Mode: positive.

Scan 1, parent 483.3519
57.034 84 C3H5O+
59.050 999 C3H7O+
71.086 41 C5H11+
89.060 113 C4H9O2+
95.086 45 C7H11+
101.060 173 C5H9O2+
104.107 423
117.091 223 C6H13O2+
121.101 41 C9H13+
133.086 50 C6H13O3+
155.011 45
184.074 51
311.258 401
312.262 49
Interpretation: Likely PPG (8), CC(O)COC(C)COC(C)COC(C)COC(C)COC(C)COC(C)COC(C)CO or a close isomer (C24H50O9, [M+H]+). Class: Organooxygen compounds. It comes off at 30.5 min.
Possible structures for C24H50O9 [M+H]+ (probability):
0.21 PPG (8), CC(O)COC(C)COC(C)COC(C)COC(C)COC(C)COC(C)COC(C)CO
0.13 CC(O)COC(C)COC(C)COC(C)COCC(C)OCC(C)OCC(C)OCC(C)O
0.66 none of these

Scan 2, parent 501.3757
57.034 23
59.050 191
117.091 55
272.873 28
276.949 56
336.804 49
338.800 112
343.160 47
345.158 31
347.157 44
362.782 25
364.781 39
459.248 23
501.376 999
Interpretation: Tentative composition C26H54NaO7+. Another ion of the same compound would help confirm this. It comes off at 30.5 min.

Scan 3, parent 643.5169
59.050 93 C3H7O+
67.055 37
81.070 72 C6H9+
83.086 36
89.060 41
95.086 78 C7H11+
101.060 38
109.102 69 C8H13+
256.264 37
262.253 469 C18H32N+
280.263 236
500.483 999 C34H62NO+
501.484 120
518.493 289 C34H64NO2+
Interpretation: [M+H]+ of C36H71N2O5P; a weak lead is CCCCCCCCCC=CCCC=CC(O)C(COP(=O)(O)CCN)NC(=O)CCCCCCCCCCCCCCC or something close to it. It comes off at 30.6 min.
Possible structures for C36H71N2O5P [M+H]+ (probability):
0.38 CCCCCCCCCC=CCCC=CC(O)C(COP(=O)(O)CCN)NC(=O)CCCCCCCCCCCCCCC
0.62 none of these

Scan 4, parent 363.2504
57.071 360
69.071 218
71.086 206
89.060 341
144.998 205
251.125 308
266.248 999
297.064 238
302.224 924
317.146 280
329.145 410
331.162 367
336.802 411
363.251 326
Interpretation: Likely formula C20H36O4 ([M+Na]+, ion C20H36NaO4+). It comes off at 30.6 min.

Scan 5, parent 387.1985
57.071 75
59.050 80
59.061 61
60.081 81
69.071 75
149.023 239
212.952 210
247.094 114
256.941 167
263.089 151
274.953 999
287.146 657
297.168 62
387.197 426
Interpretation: Small ions: 69.071 C5H9+, 60.081 C3H10N+. No formula scored well. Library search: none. It comes off at 30.6 min.

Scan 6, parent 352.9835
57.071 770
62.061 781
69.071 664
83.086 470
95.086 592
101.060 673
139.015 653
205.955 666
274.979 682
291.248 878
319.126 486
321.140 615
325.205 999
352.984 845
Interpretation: Small ions: 101.060 C5H9O2+, 95.086 C7H11+, 83.086 C6H11+, 69.071 C5H9+. No formula scored well. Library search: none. It comes off at 30.6 min.

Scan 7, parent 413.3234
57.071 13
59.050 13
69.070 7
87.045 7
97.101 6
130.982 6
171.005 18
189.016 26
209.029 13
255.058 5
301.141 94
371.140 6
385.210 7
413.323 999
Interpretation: Small ions: 97.101 C7H13+, 87.045 C4H7O2+, 69.070 C5H9+, 59.050 C3H7O+, 57.071 C4H9+. No formula scored well. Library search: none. It comes off at 30.6 min.

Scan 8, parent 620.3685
86.097 197 C5H12N+
104.107 999 C5H14NO+
105.111 23
146.982 290 C2H5NaO4P+
415.317 20
437.304 74
561.295 883 C29H47NaO7P+ loss of C3H9N
562.296 113
Interpretation: Tentatively the lipid LPC 24:5 (C32H56NO7P, [M+Na]+). It comes off at 30.7 min.

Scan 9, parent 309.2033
57.034 44 C3H5O+
59.050 668 C3H7O+
69.071 46 C5H9+
83.086 36 C6H11+
95.086 41 C7H11+
111.042 59 C4H8NaO2+
111.118 42 C8H15+
117.091 105 C6H13O2+
181.086 46
184.073 33
221.151 82 C12H22NaO2+ loss of C4H8O2
240.099 93
294.836 69
309.203 999 C16H30NaO4+ (precursor)
Interpretation: Likely formula C16H30O4 ([M+Na]+, ion C16H30NaO4+). It comes off at 30.7 min.
Possible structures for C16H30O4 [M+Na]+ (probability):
0.16 3-butanoyloxydodecanoic acid, CCCCCCCCCC(CC(=O)O)OC(=O)CCC
0.03 CCCCCCCCCCC(OC(=O)CCC)C(=O)O (in silico)
0.81 none of these

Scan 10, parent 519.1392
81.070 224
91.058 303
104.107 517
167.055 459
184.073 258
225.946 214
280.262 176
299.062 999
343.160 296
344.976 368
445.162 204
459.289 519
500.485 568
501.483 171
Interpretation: Likely metal adduct ion. It comes off at 30.8 min.

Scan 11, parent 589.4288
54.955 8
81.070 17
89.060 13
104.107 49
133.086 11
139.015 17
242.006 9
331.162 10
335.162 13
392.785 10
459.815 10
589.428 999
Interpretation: Tentative composition C30H62NaO9+. Another ion of the same compound would help confirm this. It comes off at 30.8 min.

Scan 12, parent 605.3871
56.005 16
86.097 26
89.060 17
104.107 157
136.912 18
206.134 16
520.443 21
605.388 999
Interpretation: Small ions: 104.107 C5H14NO+, 89.060 C4H9O2+, 86.097 C5H12N+. Commonly read as 104.107 (choline), 86.097 (leucine or isoleucine immonium), though other structures fit. No formula scored well. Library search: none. It comes off at 30.8 min.

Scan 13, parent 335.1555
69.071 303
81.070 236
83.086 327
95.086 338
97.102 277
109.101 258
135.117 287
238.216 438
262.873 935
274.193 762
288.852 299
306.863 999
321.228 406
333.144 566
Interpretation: Small ions: 135.117 C10H15+, 109.101 C8H13+, 97.102 C7H13+, 95.086 C7H11+, 83.086 C6H11+, 81.070 C6H9+, 69.071 C5H9+. No formula scored well. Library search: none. It comes off at 30.8 min.

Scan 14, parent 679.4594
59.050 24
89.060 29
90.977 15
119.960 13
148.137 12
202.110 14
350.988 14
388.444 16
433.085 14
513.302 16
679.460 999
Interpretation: Tentative composition C33H68NaO12+. Another ion of the same compound would help confirm this. It comes off at 30.8 min.

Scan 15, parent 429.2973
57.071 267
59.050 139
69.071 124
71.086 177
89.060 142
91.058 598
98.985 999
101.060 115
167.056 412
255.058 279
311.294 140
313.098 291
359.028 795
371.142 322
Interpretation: Small ions: 101.060 C5H9O2+, 89.060 C4H9O2+, 71.086 C5H11+, 69.071 C5H9+, 57.071 C4H9+. No formula scored well. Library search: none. It comes off at 30.9 min.

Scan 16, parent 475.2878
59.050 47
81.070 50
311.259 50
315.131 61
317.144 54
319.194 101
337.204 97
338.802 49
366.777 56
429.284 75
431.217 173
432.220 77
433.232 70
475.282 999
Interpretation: Neutral losses: CH2O2 to 429.284. Small ions: 81.070 C6H9+, 59.050 C3H7O+. No formula scored well. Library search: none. It comes off at 30.9 min.

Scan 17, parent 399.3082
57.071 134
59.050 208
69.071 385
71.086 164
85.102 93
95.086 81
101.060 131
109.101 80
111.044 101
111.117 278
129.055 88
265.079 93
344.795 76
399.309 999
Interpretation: Small ions: 129.055 C6H9O3+, 111.117 C8H15+, 111.044 C6H7O2+, 109.101 C8H13+, 101.060 C5H9O2+, 95.086 C7H11+, 85.102 C6H13+, 71.086 C5H11+, 69.071 C5H9+. No formula scored well. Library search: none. It comes off at 30.9 min.

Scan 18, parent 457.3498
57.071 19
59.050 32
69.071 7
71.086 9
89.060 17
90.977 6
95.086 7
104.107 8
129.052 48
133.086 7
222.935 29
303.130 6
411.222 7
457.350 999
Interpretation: Small ions: 133.086 C6H13O3+, 104.107 C5H14NO+, 95.086 C7H11+, 89.060 C4H9O2+, 71.086 C5H11+, 69.071 C5H9+. Commonly read as 104.107 (choline), 89.060 (polyethylene glycol unit), though other structures fit. No formula scored well. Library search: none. It comes off at 31.0 min.

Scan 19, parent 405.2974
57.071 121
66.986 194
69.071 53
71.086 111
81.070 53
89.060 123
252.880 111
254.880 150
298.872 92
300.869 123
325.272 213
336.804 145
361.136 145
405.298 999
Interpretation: Small ions: 89.060 C4H9O2+, 81.070 C6H9+, 71.086 C5H11+, 69.071 C5H9+, 57.071 C4H9+. Commonly read as 89.060 (polyethylene glycol unit), though other structures fit. No formula scored well. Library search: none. It comes off at 31.0 min.

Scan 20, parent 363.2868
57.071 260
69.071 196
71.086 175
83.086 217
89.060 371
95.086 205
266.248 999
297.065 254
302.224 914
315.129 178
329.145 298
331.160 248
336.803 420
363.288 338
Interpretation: Small ions: 95.086 C7H11+, 89.060 C4H9O2+, 83.086 C6H11+, 71.086 C5H11+, 69.071 C5H9+. Commonly read as 89.060 (polyethylene glycol unit), though other structures fit. No formula scored well. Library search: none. It comes off at 31.0 min.

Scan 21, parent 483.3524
57.034 92 C3H5O+
57.071 51 C4H9+
59.050 999 C3H7O+
66.960 47
89.060 89 C4H9O2+
95.086 47 C7H11+
101.060 187 C5H9O2+
104.107 330
117.091 201 C6H13O2+
133.085 61 C6H13O3+
155.010 63
184.073 72
311.258 486
312.261 56
Interpretation: Likely PPG (8), CC(O)COC(C)COC(C)COC(C)COC(C)COC(C)COC(C)COC(C)CO or a close isomer (C24H50O9, [M+H]+). Class: Organooxygen compounds. It comes off at 31.0 min.
Possible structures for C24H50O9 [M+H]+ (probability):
0.21 PPG (8), CC(O)COC(C)COC(C)COC(C)COC(C)COC(C)COC(C)COC(C)CO
0.13 CC(O)COC(C)COC(C)COC(C)COCC(C)OCC(C)OCC(C)OCC(C)O
0.66 none of these

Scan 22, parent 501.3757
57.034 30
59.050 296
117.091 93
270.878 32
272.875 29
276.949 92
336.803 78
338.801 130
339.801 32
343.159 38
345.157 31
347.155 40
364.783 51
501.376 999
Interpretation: Tentative composition C26H54NaO7+. Another ion of the same compound would help confirm this. It comes off at 31.0 min.

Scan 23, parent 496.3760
57.071 29
59.050 38
60.081 30
71.086 38
86.097 72 C5H12N+
89.060 123
104.107 999 C5H14NO+
125.000 33
133.086 52
184.073 257 C5H15NO4P+
334.804 57
343.162 51
360.786 29
496.380 105 C25H55NO6P+ (precursor)
Interpretation: Tentatively the lipid LPC O-17:0 (C25H54NO6P, [M+H]+). It comes off at 31.1 min.

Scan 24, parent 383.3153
59.050 999 C3H7O+
67.055 401 C5H7+
69.071 410 C5H9+
81.070 804 C6H9+
83.086 484 C6H11+
95.086 901 C7H11+
97.102 433 C7H13+
109.101 576 C8H13+
121.101 487 C9H13+
273.258 609 C20H33+
274.872 531
291.268 515 C20H35O+ loss of C3H8O3
317.145 467
383.315 791 C23H43O4+ (precursor)
Interpretation: Tentatively the lipid MG 20:2 (C23H42O4, [M+H]+). It comes off at 31.1 min.

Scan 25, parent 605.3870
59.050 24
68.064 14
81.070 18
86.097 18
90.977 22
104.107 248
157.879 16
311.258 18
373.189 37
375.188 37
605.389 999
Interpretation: Small ions: 104.107 C5H14NO+, 86.097 C5H12N+, 81.070 C6H9+, 59.050 C3H7O+. Commonly read as 104.107 (choline), though other structures fit. No formula scored well. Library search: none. It comes off at 31.1 min.

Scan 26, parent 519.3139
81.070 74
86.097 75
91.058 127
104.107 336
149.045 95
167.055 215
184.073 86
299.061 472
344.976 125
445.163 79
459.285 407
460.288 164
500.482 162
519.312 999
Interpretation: Likely siloxane background ion. This scan alone may not settle the call. It comes off at 31.1 min.

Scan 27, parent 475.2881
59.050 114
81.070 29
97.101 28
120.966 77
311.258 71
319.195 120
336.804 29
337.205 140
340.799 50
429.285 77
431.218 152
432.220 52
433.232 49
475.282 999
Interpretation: Neutral losses: CH2O2 to 429.285. Small ions: 97.101 C7H13+, 81.070 C6H9+, 59.050 C3H7O+. No formula scored well. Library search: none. It comes off at 31.2 min.

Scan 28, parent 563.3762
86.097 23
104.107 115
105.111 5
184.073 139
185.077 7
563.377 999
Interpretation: Small ions: 104.107 C5H14NO+, 86.097 C5H12N+. Commonly read as 104.107 (choline), though other structures fit. No formula scored well. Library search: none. It comes off at 31.2 min.

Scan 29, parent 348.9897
57.071 369 C4H9+
69.071 185 C5H9+
71.086 218 C5H11+
83.086 184 C6H11+
95.086 206 C7H11+
97.102 183 C7H13+
109.102 222 C8H13+
139.015 472
196.974 183
272.982 999
315.130 371
317.145 424
335.156 190
348.990 787 C9H18Cl3NaO4P+ (precursor)
Interpretation: Likely Tris(1-chloro-2-propyl)phosphate, CC(CCl)OP(=O)(OC(C)CCl)OC(C)CCl or a close isomer (C9H18Cl3O4P, [M+Na]+). It comes off at 31.2 min.
Possible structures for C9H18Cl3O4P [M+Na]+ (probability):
0.15 Tris(1-chloro-2-propyl)phosphate, CC(CCl)OP(=O)(OC(C)CCl)OC(C)CCl
0.04 Tris(3-chloropropyl) phosphate, O=P(OCCCCl)(OCCCCl)OCCCCl
0.81 none of these

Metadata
Sample origin: Bathymodiolus puteoserpentis
MS platform: Q Exactive
Preparation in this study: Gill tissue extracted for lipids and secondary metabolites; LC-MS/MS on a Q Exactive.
Material: gill tissue
Title: Bathymodiolus comp
